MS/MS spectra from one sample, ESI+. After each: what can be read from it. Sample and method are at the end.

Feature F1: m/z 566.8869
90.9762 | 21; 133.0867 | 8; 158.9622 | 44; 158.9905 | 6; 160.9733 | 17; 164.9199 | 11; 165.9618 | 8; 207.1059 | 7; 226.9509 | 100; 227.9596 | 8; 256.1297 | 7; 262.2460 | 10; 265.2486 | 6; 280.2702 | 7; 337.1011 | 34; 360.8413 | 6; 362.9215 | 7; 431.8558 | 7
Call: Likely inorganic or metal-containing ion. This scan alone may not settle the call. (p = 0.78). Retention 13.3 min.

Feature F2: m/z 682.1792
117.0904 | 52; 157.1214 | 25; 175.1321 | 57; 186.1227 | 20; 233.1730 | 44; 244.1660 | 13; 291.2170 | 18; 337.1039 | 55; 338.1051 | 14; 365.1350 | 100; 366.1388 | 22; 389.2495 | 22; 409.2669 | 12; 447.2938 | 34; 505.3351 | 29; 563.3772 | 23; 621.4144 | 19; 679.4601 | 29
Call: No annotation. Retention 13.1 min.

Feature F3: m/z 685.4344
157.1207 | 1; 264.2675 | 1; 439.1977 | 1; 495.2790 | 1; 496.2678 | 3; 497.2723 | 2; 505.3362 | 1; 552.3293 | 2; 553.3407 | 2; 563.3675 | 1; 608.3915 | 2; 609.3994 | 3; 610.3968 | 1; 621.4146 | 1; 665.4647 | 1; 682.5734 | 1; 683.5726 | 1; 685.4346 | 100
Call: [M+Na]+ of C42H63O4P; a weak lead is Tris(2,4-di-tert-butylphenyl)phosphate, CC(C)(C)c1ccc(OP(=O)(Oc2ccc(C(C)(C)C)cc2C(C)(C)C)Oc2ccc(C(C)(C)C)cc2C(C)(C)C)c(C(C)(C)C)c1 or something close to it. Another ion of the same compound would help confirm this. (p = 0.68). Retention 12.7 min.
Peak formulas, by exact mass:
- m/z 439.1977 C24H33NaO4P+
- m/z 496.2678 C28H42NaO4P+•
- m/z 552.3293 C32H50NaO4P+•
- m/z 608.3915 C36H58NaO4P+•
- m/z 609.3994 C36H59NaO4P+ loss of C6H4
- m/z 685.4346 precursor

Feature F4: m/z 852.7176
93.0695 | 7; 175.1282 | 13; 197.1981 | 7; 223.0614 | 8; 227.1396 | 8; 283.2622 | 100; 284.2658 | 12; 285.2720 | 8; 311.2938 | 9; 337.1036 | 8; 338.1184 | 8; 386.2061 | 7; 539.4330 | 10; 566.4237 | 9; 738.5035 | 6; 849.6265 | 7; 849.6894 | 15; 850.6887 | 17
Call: Fragments with one fitting formula: 93.0695 C7H9+. Retention 13.1 min.

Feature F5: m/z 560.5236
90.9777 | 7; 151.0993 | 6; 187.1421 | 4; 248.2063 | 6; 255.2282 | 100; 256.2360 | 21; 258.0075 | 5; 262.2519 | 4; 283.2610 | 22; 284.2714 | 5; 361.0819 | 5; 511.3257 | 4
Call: Composition C33H70NO5+; not identified further. This scan alone may not settle the call. Much of the strong signal is not assigned to this ion. Retention 13.0 min.

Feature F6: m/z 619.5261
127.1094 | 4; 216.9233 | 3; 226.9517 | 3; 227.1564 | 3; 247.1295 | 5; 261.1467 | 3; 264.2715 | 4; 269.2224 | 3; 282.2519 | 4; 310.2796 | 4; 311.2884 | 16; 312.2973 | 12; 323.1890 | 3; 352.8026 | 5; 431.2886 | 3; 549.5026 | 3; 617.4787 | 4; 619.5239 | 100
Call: Tentative composition C39H71O5+. This scan alone may not settle the call. Retention 12.7 min.

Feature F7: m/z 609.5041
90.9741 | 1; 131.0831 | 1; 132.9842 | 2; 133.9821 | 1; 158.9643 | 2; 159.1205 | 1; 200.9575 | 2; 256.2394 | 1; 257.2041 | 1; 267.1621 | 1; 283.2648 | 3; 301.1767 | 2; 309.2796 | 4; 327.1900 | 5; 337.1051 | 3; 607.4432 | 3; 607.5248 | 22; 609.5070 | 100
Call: Tentative composition C37H69O6+. This scan alone may not settle the call. Retention 12.8 min.

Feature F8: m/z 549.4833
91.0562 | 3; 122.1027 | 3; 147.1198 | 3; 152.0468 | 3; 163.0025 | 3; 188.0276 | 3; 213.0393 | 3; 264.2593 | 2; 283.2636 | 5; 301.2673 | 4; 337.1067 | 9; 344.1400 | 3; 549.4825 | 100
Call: Tentative composition C33H66NaO4+. Another ion of the same compound would help confirm this. Retention 12.8 min.

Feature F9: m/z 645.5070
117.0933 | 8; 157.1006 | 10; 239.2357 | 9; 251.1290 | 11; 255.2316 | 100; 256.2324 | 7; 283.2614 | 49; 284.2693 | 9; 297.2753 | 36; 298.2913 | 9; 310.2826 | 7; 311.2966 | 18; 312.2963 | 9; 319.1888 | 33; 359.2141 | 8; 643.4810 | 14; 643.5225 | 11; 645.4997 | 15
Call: Tentative composition C40H69O6+. (p = 0.57). Retention 12.7 min.
Peak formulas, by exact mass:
- m/z 157.1006 C12H13+
- m/z 239.2357 C16H31O+
- m/z 255.2316 C16H31O2+
- m/z 283.2614 C18H35O2+
- m/z 319.1888 C19H27O4+
- m/z 645.4997 precursor

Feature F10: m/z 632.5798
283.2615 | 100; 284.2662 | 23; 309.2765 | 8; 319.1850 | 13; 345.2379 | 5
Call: [M+NH4]+ of C37H74O6; a weak lead is CCCCCCCCCCCCCCCC(=O)OCCOCCOCCOCCOCCCCCCCCCCCCC or something close to it. Class: Fatty Acyls. This scan alone may not settle the call. (p = 0.51). Retention 12.6 min.
Peak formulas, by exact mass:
- m/z 283.2615 C18H35O2+
- m/z 309.2765 C20H37O2+
Structure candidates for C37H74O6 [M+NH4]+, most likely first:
- CCCCCCCCCCCCCCCC(=O)OCCOCCOCCOCCOCCCCCCCCCCCCC, p=0.32
- something else, p=0.68

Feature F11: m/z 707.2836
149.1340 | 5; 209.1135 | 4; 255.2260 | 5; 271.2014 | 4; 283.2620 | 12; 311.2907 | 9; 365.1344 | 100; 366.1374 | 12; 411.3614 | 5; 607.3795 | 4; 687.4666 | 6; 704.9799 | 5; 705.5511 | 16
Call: Tentative composition C40H44NaO10+. This scan alone may not settle the call. (p = 0.77). Retention 12.9 min.
Peak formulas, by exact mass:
- m/z 209.1135 C10H18NaO3+
- m/z 271.2014 C17H28NaO+
- m/z 365.1344 C20H22NaO5+

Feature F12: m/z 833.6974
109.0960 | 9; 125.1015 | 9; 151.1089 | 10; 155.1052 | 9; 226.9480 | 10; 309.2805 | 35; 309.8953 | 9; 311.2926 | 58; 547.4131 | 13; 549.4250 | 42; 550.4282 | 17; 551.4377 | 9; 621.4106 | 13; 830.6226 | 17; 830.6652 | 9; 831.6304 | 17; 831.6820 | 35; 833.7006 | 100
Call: No confident match or formula. Retention 13.1 min.

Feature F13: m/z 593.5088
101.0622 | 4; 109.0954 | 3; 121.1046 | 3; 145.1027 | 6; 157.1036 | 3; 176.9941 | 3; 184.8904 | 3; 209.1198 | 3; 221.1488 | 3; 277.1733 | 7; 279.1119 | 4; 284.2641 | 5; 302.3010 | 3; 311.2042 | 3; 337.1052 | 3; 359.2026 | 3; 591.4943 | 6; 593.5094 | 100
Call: Tentative composition C35H70NaO5+. Another ion of the same compound would help confirm this. Retention 13.1 min.

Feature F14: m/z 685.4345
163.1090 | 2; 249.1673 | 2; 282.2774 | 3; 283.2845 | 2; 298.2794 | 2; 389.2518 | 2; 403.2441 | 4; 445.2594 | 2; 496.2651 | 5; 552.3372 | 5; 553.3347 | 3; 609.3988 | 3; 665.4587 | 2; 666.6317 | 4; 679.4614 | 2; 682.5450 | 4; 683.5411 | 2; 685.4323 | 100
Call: Tentative composition C42H63NaO4P+. Another ion of the same compound would help confirm this. Retention 12.6 min.

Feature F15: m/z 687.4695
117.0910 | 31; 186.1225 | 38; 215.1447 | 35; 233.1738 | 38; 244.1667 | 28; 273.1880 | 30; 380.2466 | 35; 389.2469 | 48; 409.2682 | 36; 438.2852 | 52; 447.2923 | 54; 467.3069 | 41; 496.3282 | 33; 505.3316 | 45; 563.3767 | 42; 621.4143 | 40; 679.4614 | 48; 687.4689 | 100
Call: Fragments with one fitting formula: 117.0910 C6H13O2+. Retention 13.1 min.

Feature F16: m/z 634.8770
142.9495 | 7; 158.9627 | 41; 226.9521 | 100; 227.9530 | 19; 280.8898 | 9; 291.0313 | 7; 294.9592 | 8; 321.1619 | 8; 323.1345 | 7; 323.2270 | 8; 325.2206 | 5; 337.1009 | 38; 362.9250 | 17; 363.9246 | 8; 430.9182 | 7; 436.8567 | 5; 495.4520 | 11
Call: Likely inorganic or metal-containing ion. (p = 0.65). Retention 13.3 min.

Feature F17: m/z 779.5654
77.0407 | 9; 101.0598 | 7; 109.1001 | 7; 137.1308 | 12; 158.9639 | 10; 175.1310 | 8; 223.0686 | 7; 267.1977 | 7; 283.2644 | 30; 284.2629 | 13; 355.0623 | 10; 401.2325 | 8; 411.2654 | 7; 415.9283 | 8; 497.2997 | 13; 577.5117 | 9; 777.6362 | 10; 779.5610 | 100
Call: Fragments with one fitting formula: 109.1001 C8H13+, 101.0598 C5H9O2+. Retention 13.0 min.

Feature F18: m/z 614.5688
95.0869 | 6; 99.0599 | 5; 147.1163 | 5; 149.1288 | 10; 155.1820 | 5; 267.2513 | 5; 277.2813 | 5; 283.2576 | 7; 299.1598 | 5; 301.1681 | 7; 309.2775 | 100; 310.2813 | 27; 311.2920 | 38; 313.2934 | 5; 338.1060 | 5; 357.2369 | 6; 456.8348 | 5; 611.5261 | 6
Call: C37H76NO5+; most likely C37H72O5 as [M+NH4]+. No structure assigned. (p = 0.76). Retention 12.6 min.
Peak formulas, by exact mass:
- m/z 147.1163 C11H15+
- m/z 309.2775 C20H37O2+
- m/z 311.2920 C20H39O2+

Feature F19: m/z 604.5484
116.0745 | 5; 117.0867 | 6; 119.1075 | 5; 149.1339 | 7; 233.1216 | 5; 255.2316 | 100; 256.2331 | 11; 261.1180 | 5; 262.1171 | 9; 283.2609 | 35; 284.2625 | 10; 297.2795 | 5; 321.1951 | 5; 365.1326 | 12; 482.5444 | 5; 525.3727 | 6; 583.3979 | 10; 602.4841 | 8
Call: Ranked ion formulas (unconfirmed): C35H74NO6+ (29% of fragment height). Retention 12.6 min.

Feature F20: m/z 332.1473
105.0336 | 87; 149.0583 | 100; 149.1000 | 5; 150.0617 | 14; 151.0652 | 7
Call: [M+NH4]+ of C18H18O5, probably Diethylene glycol dibenzoate, O=C(OCCOCCOC(=O)c1ccccc1)c1ccccc1. Class: Benzene and substituted derivatives. This scan alone may not settle the call. (p = 0.82). Retention 13.1 min.
Peak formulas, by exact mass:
- m/z 105.0336 C7H5O+ benzoyl
- m/z 149.0583 C9H9O2+ (piece *CCOC(=O)c1ccccc1)
Structure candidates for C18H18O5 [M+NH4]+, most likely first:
- Diethylene glycol dibenzoate, O=C(OCCOCCOC(=O)c1ccccc1)c1ccccc1, p=0.82
- something else, p=0.18

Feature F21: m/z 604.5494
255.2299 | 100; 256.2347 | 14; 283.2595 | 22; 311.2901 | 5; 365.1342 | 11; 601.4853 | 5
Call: Tentative composition C35H74NO6+. (p = 0.66). Retention 12.8 min.
Peak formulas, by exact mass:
- m/z 255.2299 C16H31O2+
Structure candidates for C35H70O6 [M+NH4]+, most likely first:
- CCCCCCCCCCCCCOCCOCCOCCOCCOC(=O)CCCCCCCCCCCCC (in silico), p=0.17
- something else, p=0.83

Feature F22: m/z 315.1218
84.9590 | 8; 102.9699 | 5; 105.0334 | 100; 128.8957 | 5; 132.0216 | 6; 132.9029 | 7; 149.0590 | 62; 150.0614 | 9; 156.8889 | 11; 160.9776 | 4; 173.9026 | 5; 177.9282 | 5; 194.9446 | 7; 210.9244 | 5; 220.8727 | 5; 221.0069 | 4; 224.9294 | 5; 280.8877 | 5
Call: Likely Diethylene glycol dibenzoate, O=C(OCCOCCOC(=O)c1ccccc1)c1ccccc1 or a close isomer (C18H18O5, [M+H]+). Class: Benzene and substituted derivatives. (p = 0.74). Retention 13.5 min.
Peak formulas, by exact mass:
- m/z 105.0334 C7H5O+
- m/z 149.0590 C9H9O2+
Structure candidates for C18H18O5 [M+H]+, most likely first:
- Diethylene glycol dibenzoate, O=C(OCCOCCOC(=O)c1ccccc1)c1ccccc1, p=0.43
- 2-[2-(2-benzoyloxyethoxy)ethyl]benzoic acid, O=C(OCCOCCc1ccccc1C(=O)O)c1ccccc1, p=0.06
- something else, p=0.51

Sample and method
Sample origin: Homo sapiens
MS platform: maXis
Study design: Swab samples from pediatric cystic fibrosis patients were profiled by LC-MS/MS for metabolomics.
Method: maXis LC-MS/MS
Clinical group: pediatric cystic fibrosis
Study: Pediatric CF samples
Accession: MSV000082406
